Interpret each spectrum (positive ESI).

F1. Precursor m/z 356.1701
[70.066,17] <C4H8N+>; [84.045,14] <C4H6NO+>; [86.097,6] <C5H12N+>; [116.071,100] <C5H10NO2+>; [167.082,4]; [195.077,12]; [213.088,8]; [227.103,4];
[241.083,5]
Identity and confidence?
Tentative composition C17H26NO7+. Another ion of the same compound would help confirm this. Estimated probability 0.84. RT 6.0 min.

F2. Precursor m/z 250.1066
[70.066,9] <C4H8N+>; [86.097,25] <C5H12N+>; [111.081,5] <C7H11O+>; [121.029,5] <C7H5O2+>; [135.044,5] <C8H7O2+>; [162.103,6]; [175.120,9]; [204.066,6] <C11H10NO3+ (C2H6O lost)>;
[204.101,5]; [222.077,5] <C11H12NO4+ (C2H4 lost)>; [232.062,5]; [232.097,12]; [232.156,26]; [250.108,100] <C13H16NO4+ precursor>
Best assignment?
Tentative composition C13H16NO4+. This scan alone may not settle the call. Estimated probability 0.66. RT 6.0 min.

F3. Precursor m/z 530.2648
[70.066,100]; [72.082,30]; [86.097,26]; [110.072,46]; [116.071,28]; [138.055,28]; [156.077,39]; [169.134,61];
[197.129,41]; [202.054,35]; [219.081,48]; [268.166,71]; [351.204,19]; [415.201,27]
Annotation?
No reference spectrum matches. Formula candidates: C31H36N3O5+, score 0.24. Fragments with one fitting formula: 169.134 C9H17N2O+, 156.077 C6H10N3O2+, 138.055 C7H8NO2+, 116.071 C5H10NO2+, 110.072 C5H8N3+, 86.097 C5H12N+, 72.082 C4H10N+, 70.066 C4H8N+. RT 6.1 min.

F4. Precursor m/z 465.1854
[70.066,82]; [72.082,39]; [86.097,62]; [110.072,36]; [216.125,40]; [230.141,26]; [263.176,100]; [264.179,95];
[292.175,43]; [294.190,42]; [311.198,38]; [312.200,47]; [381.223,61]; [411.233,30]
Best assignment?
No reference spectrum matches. No confident formula. Fragments with one fitting formula: 110.072 C5H8N3+, 86.097 C5H12N+, 72.082 C4H10N+, 70.066 C4H8N+. RT 6.1 min.

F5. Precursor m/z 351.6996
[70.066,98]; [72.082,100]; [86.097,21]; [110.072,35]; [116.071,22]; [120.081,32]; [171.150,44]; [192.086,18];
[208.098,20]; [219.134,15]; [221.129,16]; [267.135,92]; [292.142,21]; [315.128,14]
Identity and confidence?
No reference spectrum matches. No confident formula. Fragments with one fitting formula: 120.081 C8H10N+, 116.071 C5H10NO2+, 110.072 C5H8N3+, 86.097 C5H12N+, 72.082 C4H10N+, 70.066 C4H8N+. RT 6.1 min.

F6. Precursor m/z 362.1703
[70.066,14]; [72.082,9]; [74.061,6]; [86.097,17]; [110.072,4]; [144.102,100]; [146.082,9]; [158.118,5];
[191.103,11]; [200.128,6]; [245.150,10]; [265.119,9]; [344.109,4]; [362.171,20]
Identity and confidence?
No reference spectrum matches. Formula candidates: C18H24N3O5+, score 0.41. Fragments with one fitting formula: 158.118 C8H16NO2+, 146.082 C6H12NO3+, 144.102 C7H14NO2+, 86.097 C5H12N+, 74.061 C3H8NO+, 72.082 C4H10N+, 70.066 C4H8N+. RT 6.1 min.

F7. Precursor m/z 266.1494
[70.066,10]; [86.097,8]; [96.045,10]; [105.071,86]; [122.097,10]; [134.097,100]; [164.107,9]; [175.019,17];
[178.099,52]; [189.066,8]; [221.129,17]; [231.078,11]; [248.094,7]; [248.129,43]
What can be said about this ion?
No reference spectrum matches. Formula candidates: C13H20N3O3+, score 0.80. Assuming C13H20N3O3+: peaks explained: 221.129 C12H17N2O2+, 189.066 C10H9N2O2+, 164.107 C10H14NO+, 134.097 C9H12N+, 122.097 C8H12N+, 105.071 C8H9+, 96.045 C5H6NO+, 86.097 C5H12N+, 70.066 C4H8N+. Losses from the precursor: CH3NO to 221.129. RT 6.1 min.

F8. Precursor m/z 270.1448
[60.056,4]; [70.066,19] <C4H8N+>; [126.056,5] <C6H8NO2+>; [130.087,5] <C6H12NO2+>; [173.093,28] <C7H13N2O3+ (C5H7NO lost)>; [183.150,6] <C10H19N2O+ (C2HNO3 lost)>; [210.161,4]; [211.145,100] <C11H19N2O2+ (CHNO2 lost)>;
[252.123,14]; [253.119,4] <C12H17N2O4+ (NH3 lost)>; [253.166,25]
Which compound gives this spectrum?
Tentatively Pro-Pro-Gly, O=C(O)CNC(=O)C1CCCN1C(=O)C1CCCN1 or a related isomer (C12H19N3O4, [M+H]+). Estimated probability 0.51. RT 6.1 min.
Candidates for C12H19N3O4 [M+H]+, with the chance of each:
- Pro-Pro-Gly, O=C(O)CNC(=O)C1CCCN1C(=O)C1CCCN1 23%
- something else 77%

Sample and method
Source given for the study: cereal vinegar sediment (food)
Instrument: Q Exactive HF-X
Material: cereal vinegar sediment
Method: positive mode, HSS T3, Q Exactive HF-X
Extract: 80% methanol
Data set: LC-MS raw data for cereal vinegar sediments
